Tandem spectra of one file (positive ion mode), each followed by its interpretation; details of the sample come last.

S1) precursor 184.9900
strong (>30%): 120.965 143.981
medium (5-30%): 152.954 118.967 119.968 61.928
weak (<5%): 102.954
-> Reads as inorganic or metal-containing ion. tR 4.8 min.

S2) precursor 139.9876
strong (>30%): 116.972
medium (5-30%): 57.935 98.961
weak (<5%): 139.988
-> Reads as inorganic or metal-containing ion. tR 4.9 min.

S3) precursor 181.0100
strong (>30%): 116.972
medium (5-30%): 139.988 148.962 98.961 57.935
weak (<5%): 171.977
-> Reads as inorganic or metal-containing ion. tR 5.4 min.

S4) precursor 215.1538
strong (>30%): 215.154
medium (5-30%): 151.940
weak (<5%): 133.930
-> Best ion formula, uncertain: C14H19N2+. This ion alone may not settle the call. tR 4.4 min.

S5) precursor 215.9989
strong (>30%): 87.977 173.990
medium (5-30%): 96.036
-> Best ion formula, uncertain: C7H7ClN3OS+. A better scan would help confirm this. tR 5.0 min.

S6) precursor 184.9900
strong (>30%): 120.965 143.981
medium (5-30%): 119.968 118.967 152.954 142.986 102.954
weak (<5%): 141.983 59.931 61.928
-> Reads as inorganic or metal-containing ion. tR 5.1 min.

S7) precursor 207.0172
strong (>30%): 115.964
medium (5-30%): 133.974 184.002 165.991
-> Reads as inorganic or metal-containing ion. tR 5.0 min.

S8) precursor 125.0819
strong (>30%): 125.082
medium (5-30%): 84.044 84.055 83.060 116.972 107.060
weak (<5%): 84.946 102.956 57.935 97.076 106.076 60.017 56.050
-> Best ion formula, uncertain: C5H9N4+. tR 5.1 min.

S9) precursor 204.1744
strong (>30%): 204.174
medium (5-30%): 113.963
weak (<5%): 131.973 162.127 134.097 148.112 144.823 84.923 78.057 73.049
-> Best ion formula, uncertain: C14H22N+. tR 4.8 min.

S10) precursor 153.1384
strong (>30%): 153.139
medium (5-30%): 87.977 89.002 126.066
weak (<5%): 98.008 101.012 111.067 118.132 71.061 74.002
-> Best ion formula, uncertain: C9H17N2+. A better scan would help confirm this. tR 5.5 min.

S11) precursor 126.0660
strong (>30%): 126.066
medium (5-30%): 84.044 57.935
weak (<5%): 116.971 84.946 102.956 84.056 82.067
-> Tentatively 2-amino-4-hydroxy-6-methylpyrimidine, Cc1cc(O)nc(N)n1 (C5H7N3O, [M+H]+). tR 5.0 min.

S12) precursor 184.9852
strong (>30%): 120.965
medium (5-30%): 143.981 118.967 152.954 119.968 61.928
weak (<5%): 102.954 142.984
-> Reads as inorganic or metal-containing ion. tR 5.0 min.

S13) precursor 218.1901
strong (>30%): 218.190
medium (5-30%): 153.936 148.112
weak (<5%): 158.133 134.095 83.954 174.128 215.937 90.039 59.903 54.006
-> Best ion formula, uncertain: C15H24N+. tR 4.8 min.

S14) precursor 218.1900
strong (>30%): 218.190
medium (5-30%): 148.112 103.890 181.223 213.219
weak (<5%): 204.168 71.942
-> Likely formula C15H23N ([M+H]+, ion C15H24N+). tR 5.2 min.

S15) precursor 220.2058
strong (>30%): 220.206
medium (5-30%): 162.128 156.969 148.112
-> Best ion formula, uncertain: C15H26N+. tR 4.4 min.
Annotated peaks: 220.206 = precursor | 162.128 = C11H16N+ | 148.112 = C10H14N+

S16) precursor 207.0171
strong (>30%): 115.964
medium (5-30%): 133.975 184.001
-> Reads as inorganic or metal-containing ion. tR 5.3 min.

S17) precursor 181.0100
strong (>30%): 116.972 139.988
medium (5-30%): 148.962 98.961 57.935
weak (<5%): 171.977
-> Reads as inorganic or metal-containing ion. tR 4.7 min.

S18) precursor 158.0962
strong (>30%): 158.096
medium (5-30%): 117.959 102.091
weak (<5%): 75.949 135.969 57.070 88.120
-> Reads as inorganic or metal-containing ion. A better scan would help confirm this. tR 4.6 min.

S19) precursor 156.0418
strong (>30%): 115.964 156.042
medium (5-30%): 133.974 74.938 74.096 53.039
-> Reads as inorganic or metal-containing ion. A better scan would help confirm this. tR 5.3 min.

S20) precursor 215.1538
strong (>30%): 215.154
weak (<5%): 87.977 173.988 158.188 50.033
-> Best ion formula, uncertain: C14H19N2+. tR 5.0 min.

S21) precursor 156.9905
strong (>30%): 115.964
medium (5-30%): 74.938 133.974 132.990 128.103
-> Likely nickel adduct ion: NiC4H7N2O+. tR 4.9 min.

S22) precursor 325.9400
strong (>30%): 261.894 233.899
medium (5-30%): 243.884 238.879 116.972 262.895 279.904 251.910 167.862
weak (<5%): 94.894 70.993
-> Reads as inorganic or metal-containing ion. tR 5.0 min.

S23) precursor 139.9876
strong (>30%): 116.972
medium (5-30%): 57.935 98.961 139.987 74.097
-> Reads as inorganic or metal-containing ion. tR 5.4 min.

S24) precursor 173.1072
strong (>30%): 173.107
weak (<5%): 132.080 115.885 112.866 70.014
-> Composition C11H13N2+; not identified further. tR 5.5 min.

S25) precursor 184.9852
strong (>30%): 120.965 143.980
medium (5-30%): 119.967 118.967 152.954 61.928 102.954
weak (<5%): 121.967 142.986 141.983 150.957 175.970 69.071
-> Reads as inorganic or metal-containing ion. tR 5.3 min.

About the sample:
Mass spectrometer: Q Exactive
Method: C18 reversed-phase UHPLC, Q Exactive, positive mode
Run type: blank
Project: SEED - Rat Cecum
